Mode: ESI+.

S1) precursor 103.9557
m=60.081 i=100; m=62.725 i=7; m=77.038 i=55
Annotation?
Reads as inorganic or metal-containing ion. A better scan would help confirm this. Estimated probability 0.78. Retention time: 18.6 min.

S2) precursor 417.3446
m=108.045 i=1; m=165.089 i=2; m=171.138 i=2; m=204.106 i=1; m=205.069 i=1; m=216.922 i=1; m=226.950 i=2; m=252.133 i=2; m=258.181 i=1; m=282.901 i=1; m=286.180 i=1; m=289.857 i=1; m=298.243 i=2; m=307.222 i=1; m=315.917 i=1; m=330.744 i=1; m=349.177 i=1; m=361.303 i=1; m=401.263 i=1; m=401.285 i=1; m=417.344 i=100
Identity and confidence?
Composition C24H46N2NaO2+; not identified further. This ion alone may not settle the call. Retention time: 18.6 min.

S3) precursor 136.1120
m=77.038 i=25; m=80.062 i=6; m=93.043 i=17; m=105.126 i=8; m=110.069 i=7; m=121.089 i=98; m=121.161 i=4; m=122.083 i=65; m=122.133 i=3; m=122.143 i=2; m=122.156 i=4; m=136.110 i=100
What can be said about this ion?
Precursor loses C3H9N to 77.038. By mass alone: 77.038 C6H5+. Retention time: 18.6 min.

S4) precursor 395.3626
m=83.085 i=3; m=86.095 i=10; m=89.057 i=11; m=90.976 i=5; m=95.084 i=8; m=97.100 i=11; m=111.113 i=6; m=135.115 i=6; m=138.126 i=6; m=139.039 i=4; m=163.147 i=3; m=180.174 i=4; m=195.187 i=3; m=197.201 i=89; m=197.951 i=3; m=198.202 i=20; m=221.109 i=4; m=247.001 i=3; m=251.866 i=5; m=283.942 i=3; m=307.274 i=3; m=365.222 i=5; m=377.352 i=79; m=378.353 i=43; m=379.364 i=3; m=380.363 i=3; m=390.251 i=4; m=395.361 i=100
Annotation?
Ion formula probably C24H47N2O2+. A better scan would help confirm this. Estimated probability 0.72. Retention time: 18.6 min.
Possible structures for C24H46N2O2 [M+H]+ (probability): 1,14-diazacyclohexacosane-2,15-dione, O=C1CCCCCCCCCCCNC(=O)CCCCCCCCCCCN1, p=0.22; something else, p=0.78
Assigned peaks: 395.361: C24H47N2O2+ (precursor); 377.352: C24H45N2O+ (loss of H2O); 197.201: C12H25N2+ (loss of C12H22O2); 180.174: C12H22N+

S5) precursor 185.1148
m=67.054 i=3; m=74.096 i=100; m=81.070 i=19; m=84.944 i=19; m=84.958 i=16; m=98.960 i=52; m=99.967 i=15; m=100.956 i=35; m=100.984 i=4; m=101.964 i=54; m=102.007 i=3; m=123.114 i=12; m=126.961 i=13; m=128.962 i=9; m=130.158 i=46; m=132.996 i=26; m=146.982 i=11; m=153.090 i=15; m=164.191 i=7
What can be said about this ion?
By mass alone: 74.096 C4H12N+. Retention time: 18.6 min.

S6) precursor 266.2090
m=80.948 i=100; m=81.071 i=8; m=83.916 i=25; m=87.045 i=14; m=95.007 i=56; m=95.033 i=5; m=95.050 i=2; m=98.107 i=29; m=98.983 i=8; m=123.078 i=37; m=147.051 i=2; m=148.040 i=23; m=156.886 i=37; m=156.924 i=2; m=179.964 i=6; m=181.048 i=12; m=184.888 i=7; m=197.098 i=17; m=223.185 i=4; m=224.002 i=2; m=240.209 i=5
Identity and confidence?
By mass alone: 87.045 C4H7O2+. Retention time: 18.7 min.

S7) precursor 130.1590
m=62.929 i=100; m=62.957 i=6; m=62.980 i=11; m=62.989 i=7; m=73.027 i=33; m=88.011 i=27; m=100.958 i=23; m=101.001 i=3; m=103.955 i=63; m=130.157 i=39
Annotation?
Ion formula probably C8H20N+. Much of the strong signal is not assigned to this ion. Retention time: 18.7 min.

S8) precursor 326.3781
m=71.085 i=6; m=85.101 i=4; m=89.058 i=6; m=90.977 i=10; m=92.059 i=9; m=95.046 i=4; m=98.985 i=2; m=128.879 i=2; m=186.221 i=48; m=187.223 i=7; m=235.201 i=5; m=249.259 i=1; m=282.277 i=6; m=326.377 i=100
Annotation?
Tentatively Didecyl-dimethylammonium, CCCCCCCCCC[N+](C)(C)CCCCCCCCCC or a related isomer (C22H48N, [M]+). Likely class: Organonitrogen compounds. A better scan would help confirm this. Estimated probability 0.59. Retention time: 18.8 min.
Possible structures for C22H48N [M]+ (probability): Didecyl-dimethylammonium, CCCCCCCCCC[N+](C)(C)CCCCCCCCCC, p=0.36; something else, p=0.64
Assigned peaks: 326.377: C22H48N+ (precursor); 186.221: C12H28N+ (loss of C10H20); 85.101: C6H13+; 71.085: C5H11+

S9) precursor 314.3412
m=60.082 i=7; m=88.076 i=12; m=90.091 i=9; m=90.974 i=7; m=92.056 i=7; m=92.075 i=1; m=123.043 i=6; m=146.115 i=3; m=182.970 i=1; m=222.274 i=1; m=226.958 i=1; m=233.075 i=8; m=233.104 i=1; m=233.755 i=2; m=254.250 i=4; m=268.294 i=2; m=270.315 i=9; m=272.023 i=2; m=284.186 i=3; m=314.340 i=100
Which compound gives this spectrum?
Ion formula probably C20H44NO+. Retention time: 18.8 min.

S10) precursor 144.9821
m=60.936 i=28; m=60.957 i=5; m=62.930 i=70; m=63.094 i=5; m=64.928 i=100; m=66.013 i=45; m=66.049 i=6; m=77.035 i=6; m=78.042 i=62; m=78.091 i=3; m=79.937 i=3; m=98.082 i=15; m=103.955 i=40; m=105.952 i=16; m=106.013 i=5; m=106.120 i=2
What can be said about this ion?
Reads as inorganic or metal-containing ion. A better scan would help confirm this. Estimated probability 0.75. Retention time: 18.8 min.

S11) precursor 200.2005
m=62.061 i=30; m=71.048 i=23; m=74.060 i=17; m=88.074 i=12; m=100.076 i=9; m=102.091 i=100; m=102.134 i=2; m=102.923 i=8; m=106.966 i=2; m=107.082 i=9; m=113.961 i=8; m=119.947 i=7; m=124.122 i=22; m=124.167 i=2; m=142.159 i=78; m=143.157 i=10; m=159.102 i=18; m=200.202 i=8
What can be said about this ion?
Likely formula C12H25NO ([M+H]+, ion C12H26NO+). Estimated probability 0.90. Retention time: 18.8 min.
Possible structures for C12H25NO [M+H]+ (probability): Dodecanamide, CCCCCCCCCCCC(N)=O, p=0.38; N-decylacetamide, CCCCCCCCCCNC(C)=O, p=0.04; something else, p=0.58
Assigned peaks: 200.202: C12H26NO+ (precursor); 142.159: C9H20N+ (loss of C3H6O); 102.091: C5H12NO+ (loss of C7H14); 100.076: C5H10NO+ (loss of C7H16); 74.060: C3H8NO+ (loss of C9H18); 62.061: C2H8NO+ (loss of C10H18)

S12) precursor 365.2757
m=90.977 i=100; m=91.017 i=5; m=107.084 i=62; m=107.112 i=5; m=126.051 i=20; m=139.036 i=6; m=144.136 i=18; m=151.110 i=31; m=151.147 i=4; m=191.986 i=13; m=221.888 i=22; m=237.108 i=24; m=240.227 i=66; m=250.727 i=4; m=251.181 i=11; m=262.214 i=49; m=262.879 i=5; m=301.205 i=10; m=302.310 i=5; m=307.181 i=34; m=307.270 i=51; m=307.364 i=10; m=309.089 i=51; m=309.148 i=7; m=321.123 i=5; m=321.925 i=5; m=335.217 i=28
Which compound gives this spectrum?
Ion formula probably C19H38N2NaO3+. Much of the strong signal is not assigned to this ion. Retention time: 18.9 min.

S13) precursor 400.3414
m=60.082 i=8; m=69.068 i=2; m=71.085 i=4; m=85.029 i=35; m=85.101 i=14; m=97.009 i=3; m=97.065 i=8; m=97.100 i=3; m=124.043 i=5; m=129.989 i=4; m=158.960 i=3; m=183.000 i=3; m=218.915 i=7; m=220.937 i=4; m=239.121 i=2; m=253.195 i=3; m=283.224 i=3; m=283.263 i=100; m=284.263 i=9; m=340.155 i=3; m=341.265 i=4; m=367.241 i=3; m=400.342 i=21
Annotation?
Composition C23H46NO4+; not identified further. A better scan would help confirm this. Estimated probability 0.96. Retention time: 18.9 min.
Assigned peaks: 400.342: C23H46NO4+ (precursor); 283.263: C18H35O2+ (loss of C5H11NO2); 97.065: C6H9O+; 85.101: C6H13+; 85.029: C4H5O2+; 71.085: C5H11+

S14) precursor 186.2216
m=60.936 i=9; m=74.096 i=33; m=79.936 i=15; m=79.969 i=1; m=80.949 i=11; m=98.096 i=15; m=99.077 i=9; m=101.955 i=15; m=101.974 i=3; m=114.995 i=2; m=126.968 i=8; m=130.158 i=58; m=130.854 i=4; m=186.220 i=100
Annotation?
Composition C12H28N+; not identified further. Retention time: 19.0 min.

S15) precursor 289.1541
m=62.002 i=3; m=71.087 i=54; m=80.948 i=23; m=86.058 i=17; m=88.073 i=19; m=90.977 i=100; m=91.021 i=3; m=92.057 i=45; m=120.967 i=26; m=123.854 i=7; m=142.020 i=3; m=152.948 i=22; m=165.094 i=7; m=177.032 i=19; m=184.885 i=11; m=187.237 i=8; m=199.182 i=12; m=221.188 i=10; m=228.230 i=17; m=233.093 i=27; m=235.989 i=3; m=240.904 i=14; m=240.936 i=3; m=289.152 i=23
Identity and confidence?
Ion formula probably C12H27NaO4P+. A better scan would help confirm this. Much of the strong signal is not assigned to this ion. Retention time: 19.0 min.

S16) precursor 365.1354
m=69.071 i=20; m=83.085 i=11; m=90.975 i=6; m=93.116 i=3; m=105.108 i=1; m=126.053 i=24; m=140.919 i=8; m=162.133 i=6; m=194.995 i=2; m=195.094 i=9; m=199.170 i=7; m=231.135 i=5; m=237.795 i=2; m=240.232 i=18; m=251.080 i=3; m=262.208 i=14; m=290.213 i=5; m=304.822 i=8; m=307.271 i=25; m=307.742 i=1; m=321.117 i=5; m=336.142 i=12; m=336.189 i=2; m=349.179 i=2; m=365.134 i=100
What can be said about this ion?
By mass alone: 83.085 C6H11+, 69.071 C5H9+. Retention time: 19.1 min.

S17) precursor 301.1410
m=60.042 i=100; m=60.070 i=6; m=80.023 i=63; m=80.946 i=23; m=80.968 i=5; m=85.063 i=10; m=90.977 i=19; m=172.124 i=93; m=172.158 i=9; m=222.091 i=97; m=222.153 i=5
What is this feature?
Ion formula probably C16H22NaO4+. A better scan would help confirm this. Much of the strong signal is not assigned to this ion. Retention time: 19.1 min.

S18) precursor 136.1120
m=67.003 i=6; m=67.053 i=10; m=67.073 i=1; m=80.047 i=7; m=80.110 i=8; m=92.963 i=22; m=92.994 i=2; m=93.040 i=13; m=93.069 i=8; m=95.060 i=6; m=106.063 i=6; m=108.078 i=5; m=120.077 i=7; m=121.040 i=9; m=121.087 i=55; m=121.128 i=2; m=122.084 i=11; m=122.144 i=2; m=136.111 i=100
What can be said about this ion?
Composition C9H14N+; not identified further. Retention time: 19.1 min.

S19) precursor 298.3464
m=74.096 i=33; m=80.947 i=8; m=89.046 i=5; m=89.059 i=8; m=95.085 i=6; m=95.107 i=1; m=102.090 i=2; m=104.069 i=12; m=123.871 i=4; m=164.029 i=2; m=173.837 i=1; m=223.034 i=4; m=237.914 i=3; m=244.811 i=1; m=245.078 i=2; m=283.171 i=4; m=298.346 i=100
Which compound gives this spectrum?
Composition C20H44N+; not identified further. Retention time: 19.1 min.

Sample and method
Organism or sample type: Homo sapiens
Instrument: 6540 Q-TOF LC/MS
Time: 16 h
Material: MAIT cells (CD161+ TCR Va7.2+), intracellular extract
Treatment: IL-12/IL-18 plus anti-CD3/CD28
Dataset: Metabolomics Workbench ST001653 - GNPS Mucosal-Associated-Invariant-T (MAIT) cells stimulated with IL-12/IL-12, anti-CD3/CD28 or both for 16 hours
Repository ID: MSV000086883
